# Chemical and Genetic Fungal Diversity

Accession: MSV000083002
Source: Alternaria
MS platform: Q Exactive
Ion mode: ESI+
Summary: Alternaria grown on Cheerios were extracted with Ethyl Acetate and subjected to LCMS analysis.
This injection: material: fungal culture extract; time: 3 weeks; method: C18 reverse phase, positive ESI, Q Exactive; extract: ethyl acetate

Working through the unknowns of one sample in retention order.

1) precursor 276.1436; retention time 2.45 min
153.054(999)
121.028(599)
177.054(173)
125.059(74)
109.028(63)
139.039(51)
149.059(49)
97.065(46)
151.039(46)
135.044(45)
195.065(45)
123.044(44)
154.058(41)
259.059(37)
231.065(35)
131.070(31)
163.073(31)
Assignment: Likely calcium adduct ion: CaC7H25N4O3Na+.

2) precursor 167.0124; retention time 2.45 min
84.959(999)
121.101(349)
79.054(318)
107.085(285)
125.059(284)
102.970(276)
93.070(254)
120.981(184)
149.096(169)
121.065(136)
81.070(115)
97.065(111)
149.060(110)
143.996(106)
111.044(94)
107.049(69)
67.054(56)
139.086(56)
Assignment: Likely inorganic or metal-containing ion. This scan alone may not settle the call.

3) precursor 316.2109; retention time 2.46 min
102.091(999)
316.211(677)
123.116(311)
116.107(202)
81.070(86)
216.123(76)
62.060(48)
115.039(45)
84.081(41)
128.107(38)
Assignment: Tentatively COC(=O)CCC(=O)OCCN1C(C)(C)CC(O)CC1(C)C or a related isomer (C16H29NO5, [M+H]+). Class: Fatty Acyls.
Possible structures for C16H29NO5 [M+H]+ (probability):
COC(=O)CCC(=O)OCCN1C(C)(C)CC(O)CC1(C)C: 0.21
C=C(CC(=O)OC)OOCCN1C(C)(C)CC(O)CC1(C)C: 0.06
COC(=O)CCC(=O)OCCN1C(C)(C)CCC(O)C1(C)C: 0.05
COC(=O)CCC(=O)OC1CC(C)(C)N(CCO)C(C)(C)C1 (in silico): 0.03
other: 0.65
Peak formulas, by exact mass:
m/z 316.211 precursor
m/z 216.123 C10H18NO4+
m/z 123.116 C9H15+
m/z 116.107 C6H14NO+
m/z 115.039 C5H7O3+
m/z 102.091 C5H12NO+
m/z 84.081 C5H10N+
m/z 81.070 C6H9+
m/z 62.060 C2H8NO+

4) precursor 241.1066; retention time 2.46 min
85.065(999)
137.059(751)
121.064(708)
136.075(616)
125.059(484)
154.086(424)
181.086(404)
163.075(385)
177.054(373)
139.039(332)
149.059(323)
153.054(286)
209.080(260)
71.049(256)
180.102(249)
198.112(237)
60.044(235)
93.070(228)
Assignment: Ion C12H17O5+, likely [M+H]+ of C12H16O5; structure open.
Peak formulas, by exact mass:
m/z 209.080 C11H13O4+
m/z 181.086 C10H13O3+
m/z 177.054 C10H9O3+
m/z 163.075 C10H11O2+
m/z 153.054 C8H9O3+
m/z 149.059 C9H9O2+
m/z 139.039 C7H7O3+
m/z 137.059 C8H9O2+
m/z 125.059 C7H9O2+
m/z 121.064 C8H9O+
m/z 93.070 C7H9+
m/z 85.065 C5H9O+
m/z 71.049 C4H7O+

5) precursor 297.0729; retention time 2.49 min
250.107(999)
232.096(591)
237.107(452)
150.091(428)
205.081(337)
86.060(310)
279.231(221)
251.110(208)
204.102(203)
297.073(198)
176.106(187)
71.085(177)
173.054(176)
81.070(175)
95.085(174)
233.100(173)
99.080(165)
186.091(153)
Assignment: Fragments with one fitting formula: 150.091 C9H12NO+, 99.080 C6H11O+, 95.085 C7H11+, 86.060 C4H8NO+, 81.070 C6H9+, 71.085 C5H11+.

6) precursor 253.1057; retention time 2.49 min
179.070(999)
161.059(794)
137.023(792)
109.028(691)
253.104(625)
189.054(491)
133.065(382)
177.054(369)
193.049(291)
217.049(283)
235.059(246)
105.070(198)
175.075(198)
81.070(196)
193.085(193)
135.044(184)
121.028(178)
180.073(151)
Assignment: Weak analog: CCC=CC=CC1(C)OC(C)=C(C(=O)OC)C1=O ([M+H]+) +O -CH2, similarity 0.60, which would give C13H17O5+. Formula candidates: C13H17O5+ (score 0.84, explains 84%). If right, neutral C13H16O5, [M+H]+. Assuming C13H17O5+: fragments: 193.085 C11H13O3+, 193.049 C10H9O4+, 189.054 C11H9O3+, 179.070 C10H11O3+, 177.054 C10H9O3+, 175.075 C11H11O2+, 161.059 C10H9O2+, 137.023 C7H5O3+, 135.044 C8H7O2+, 133.065 C9H9O+, 121.028 C7H5O2+, 109.028 C6H5O2+, 105.070 C8H9+, 81.070 C6H9+. Losses from the precursor: C2H4O2 to 193.085.

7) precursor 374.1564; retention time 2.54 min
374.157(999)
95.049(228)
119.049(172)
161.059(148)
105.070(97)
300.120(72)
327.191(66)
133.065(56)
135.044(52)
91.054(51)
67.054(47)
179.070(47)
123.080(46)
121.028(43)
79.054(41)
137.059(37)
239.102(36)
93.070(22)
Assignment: Tentative composition C18H25NNaO6+. This scan alone may not settle the call.
Peak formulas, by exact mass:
m/z 374.157 precursor
m/z 300.120 C15H19NNaO4+
m/z 179.070 C10H11O3+
m/z 161.059 C10H9O2+
m/z 137.059 C8H9O2+
m/z 135.044 C8H7O2+
m/z 133.065 C9H9O+
m/z 123.080 C8H11O+
m/z 121.028 C7H5O2+
m/z 119.049 C8H7O+
m/z 105.070 C8H9+
m/z 95.049 C6H7O+
m/z 93.070 C7H9+
m/z 91.054 C7H7+
m/z 79.054 C6H7+
m/z 67.054 C5H7+

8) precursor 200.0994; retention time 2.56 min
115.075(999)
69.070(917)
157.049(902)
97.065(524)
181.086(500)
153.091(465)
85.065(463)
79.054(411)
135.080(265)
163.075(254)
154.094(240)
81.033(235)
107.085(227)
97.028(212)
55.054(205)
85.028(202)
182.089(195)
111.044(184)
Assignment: Ion C10H15O4+, likely [M+H]+ of C10H14O4; structure open. The selected precursor is its M+1 isotope peak.

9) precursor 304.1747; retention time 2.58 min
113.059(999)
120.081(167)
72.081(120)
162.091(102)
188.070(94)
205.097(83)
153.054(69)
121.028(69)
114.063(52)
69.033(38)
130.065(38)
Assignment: [M+NH4]+ of C14H22O6; best candidate, uncertain: C=C(C)C(=O)OCCOCCOCCOC(=O)C(=C)C.
Possible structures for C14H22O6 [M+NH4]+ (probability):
C=C(C)C(=O)OCCOCCOCCOC(=O)C(=C)C: 0.70
other: 0.30
Peak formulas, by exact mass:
m/z 188.070 C11H10NO2+
m/z 162.091 C10H12NO+
m/z 153.054 C8H9O3+
m/z 121.028 C7H5O2+
m/z 113.059 C6H9O2+

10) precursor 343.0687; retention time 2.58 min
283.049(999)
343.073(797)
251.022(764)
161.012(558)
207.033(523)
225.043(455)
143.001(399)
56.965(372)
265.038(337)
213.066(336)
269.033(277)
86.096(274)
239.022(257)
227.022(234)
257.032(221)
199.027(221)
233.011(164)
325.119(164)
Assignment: Likely metal adduct ion.

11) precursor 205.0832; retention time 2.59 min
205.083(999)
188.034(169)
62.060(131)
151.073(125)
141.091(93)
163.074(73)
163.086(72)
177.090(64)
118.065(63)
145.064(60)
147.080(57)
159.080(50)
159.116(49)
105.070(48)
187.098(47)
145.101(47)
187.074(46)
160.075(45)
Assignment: Tentative composition C10H14NaO3+. This scan alone may not settle the call.

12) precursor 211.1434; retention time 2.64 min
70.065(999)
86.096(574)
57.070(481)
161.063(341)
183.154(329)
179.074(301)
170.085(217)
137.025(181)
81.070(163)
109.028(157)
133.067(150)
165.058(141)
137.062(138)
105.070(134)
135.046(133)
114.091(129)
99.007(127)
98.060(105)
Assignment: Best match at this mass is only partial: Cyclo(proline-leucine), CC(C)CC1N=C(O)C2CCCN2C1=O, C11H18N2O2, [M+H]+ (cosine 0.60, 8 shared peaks). Formula candidates: C11H19N2O2+ (score 0.15, explains 46%). Fragments with one fitting formula: 114.091 C6H12NO+, 109.028 C6H5O2+, 105.070 C8H9+, 98.060 C5H8NO+, 86.096 C5H12N+, 81.070 C6H9+, 70.065 C4H8N+, 57.070 C4H9+. Possible markers: 86.096 (leucine or isoleucine immonium), 70.065 (proline immonium).

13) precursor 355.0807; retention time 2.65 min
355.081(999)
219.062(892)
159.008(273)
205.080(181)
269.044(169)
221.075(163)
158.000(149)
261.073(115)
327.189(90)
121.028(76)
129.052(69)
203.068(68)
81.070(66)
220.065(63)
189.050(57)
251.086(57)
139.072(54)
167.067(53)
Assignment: Fragments with one fitting formula: 81.070 C6H9+.

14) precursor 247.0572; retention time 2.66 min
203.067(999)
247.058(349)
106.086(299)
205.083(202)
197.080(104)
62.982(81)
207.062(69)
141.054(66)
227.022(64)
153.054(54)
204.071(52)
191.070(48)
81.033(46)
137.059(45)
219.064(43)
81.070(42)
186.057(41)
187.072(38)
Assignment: Tentative composition C11H12NaO5+.
Peak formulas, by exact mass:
m/z 247.058 precursor
m/z 203.067 C10H12NaO3+
m/z 153.054 C8H9O3+
m/z 141.054 C7H9O3+
m/z 137.059 C8H9O2+
m/z 81.070 C6H9+
m/z 81.033 C5H5O+

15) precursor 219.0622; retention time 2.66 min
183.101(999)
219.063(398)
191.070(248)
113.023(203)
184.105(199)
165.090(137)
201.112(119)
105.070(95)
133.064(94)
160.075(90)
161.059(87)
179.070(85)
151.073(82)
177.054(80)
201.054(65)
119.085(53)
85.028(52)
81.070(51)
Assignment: Ion C10H12NaO4+, likely [M+Na]+ of C10H12O4; structure open. Some main peaks are unassigned, so the spectrum may be mixed.

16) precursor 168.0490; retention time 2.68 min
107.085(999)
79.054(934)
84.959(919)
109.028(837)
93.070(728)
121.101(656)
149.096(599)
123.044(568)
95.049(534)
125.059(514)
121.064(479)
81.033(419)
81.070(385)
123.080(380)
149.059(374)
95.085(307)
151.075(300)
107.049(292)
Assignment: Fragments with one fitting formula: 121.064 C8H9O+, 107.049 C7H7O+, 95.049 C6H7O+, 93.070 C7H9+, 81.070 C6H9+, 81.033 C5H5O+, 79.054 C6H7+.

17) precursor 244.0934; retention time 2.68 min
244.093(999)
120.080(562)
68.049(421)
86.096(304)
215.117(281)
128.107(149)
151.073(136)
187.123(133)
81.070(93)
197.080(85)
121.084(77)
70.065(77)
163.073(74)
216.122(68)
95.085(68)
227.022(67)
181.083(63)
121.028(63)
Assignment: Tentative composition C12H15NNaO3+.
Peak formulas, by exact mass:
m/z 244.093 precursor
m/z 197.080 C11H12NNaO+•
m/z 163.073 C8H12NaO2+
m/z 151.073 C7H12NaO2+
m/z 121.028 C7H5O2+
m/z 120.080 C8H10N+
m/z 95.085 C7H11+
m/z 86.096 C5H12N+
m/z 81.070 C6H9+
m/z 70.065 C4H8N+
m/z 68.049 C4H6N+

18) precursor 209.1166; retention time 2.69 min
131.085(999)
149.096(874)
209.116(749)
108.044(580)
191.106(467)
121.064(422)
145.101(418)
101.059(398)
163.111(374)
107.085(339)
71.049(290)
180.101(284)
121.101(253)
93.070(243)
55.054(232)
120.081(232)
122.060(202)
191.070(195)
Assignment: Losses from the precursor: H2O to 191.106, CH2O2 to 163.111, C2H4O2 to 149.096, CH2O2 + H2O to 145.101. Fragments with one fitting formula: 163.111 C11H15O+, 149.096 C10H13O+, 145.101 C11H13+, 131.085 C10H11+, 121.101 C9H13+, 121.064 C8H9O+, 107.085 C8H11+, 101.059 C5H9O2+, 93.070 C7H9+, 71.049 C4H7O+, 55.054 C4H7+.

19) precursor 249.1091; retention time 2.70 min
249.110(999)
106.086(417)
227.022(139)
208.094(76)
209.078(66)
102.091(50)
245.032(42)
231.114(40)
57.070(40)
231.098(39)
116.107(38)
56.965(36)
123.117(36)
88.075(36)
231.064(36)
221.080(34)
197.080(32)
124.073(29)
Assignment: Tentative composition C12H18NaO4+. Another ion of the same compound would help confirm this.

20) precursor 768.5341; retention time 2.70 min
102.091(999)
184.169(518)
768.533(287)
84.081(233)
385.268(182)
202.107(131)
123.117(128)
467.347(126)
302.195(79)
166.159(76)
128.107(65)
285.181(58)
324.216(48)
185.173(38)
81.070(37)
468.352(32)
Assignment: Fragments with one fitting formula: 166.159 C11H20N+, 128.107 C7H14NO+, 123.117 C9H15+, 102.091 C5H12NO+, 84.081 C5H10N+. Possible markers: 84.081 (lysine or pipecolate immonium).

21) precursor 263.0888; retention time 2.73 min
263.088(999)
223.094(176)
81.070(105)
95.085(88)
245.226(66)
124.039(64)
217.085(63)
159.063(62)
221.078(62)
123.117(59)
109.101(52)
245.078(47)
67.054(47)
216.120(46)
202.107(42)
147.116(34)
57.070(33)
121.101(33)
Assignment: Losses from the precursor: H2O to 245.078, C2H2O to 221.078. Fragments with one fitting formula: 124.039 C6H6NO2+, 123.117 C9H15+, 121.101 C9H13+, 109.101 C8H13+, 95.085 C7H11+, 81.070 C6H9+, 67.054 C5H7+, 57.070 C4H9+.

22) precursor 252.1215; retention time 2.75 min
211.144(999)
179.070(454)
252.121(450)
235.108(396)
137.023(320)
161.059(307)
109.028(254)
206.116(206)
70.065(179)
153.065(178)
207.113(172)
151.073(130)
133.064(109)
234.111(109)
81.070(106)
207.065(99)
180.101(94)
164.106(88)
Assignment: Ion C13H18NO4+, likely [M+H]+ of C13H17NO4; structure open. This scan alone may not settle the call.
Peak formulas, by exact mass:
m/z 252.121 precursor
m/z 234.111 C13H16NO3+
m/z 207.065 C11H11O4+
m/z 206.116 C12H16NO2+
m/z 180.101 C10H14NO2+
m/z 179.070 C10H11O3+
m/z 164.106 C10H14NO+
m/z 161.059 C10H9O2+
m/z 137.023 C7H5O3+
m/z 133.064 C9H9O+
m/z 109.028 C6H5O2+
m/z 81.070 C6H9+
m/z 70.065 C4H8N+

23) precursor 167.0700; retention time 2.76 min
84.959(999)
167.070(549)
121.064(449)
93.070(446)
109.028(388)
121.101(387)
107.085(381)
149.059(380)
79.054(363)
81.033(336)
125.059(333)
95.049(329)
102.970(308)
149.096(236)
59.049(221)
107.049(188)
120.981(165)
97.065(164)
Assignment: Composition C9H11O3+; not identified further.
Peak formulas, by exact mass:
m/z 167.070 precursor
m/z 149.059 C9H9O2+
m/z 125.059 C7H9O2+
m/z 121.064 C8H9O+
m/z 109.028 C6H5O2+
m/z 107.049 C7H7O+
m/z 97.065 C6H9O+
m/z 95.049 C6H7O+
m/z 93.070 C7H9+
m/z 81.033 C5H5O+
m/z 79.054 C6H7+
m/z 59.049 C3H7O+

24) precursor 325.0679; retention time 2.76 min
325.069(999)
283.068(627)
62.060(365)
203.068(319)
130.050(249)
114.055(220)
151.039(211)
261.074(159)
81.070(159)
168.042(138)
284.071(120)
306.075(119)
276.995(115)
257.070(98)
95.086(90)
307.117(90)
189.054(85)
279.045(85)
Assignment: Tentative composition C13H18KO7+. Another ion of the same compound would help confirm this.

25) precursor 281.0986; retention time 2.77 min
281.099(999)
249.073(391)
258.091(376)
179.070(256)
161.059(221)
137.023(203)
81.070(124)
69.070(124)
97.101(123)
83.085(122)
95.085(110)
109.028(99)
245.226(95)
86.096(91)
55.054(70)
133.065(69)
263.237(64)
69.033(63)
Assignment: Losses from the precursor: CH4O to 249.073. Fragments with one fitting formula: 109.028 C6H5O2+, 97.101 C7H13+, 95.085 C7H11+, 83.085 C6H11+, 81.070 C6H9+, 69.070 C5H9+, 69.033 C4H5O+, 55.054 C4H7+.
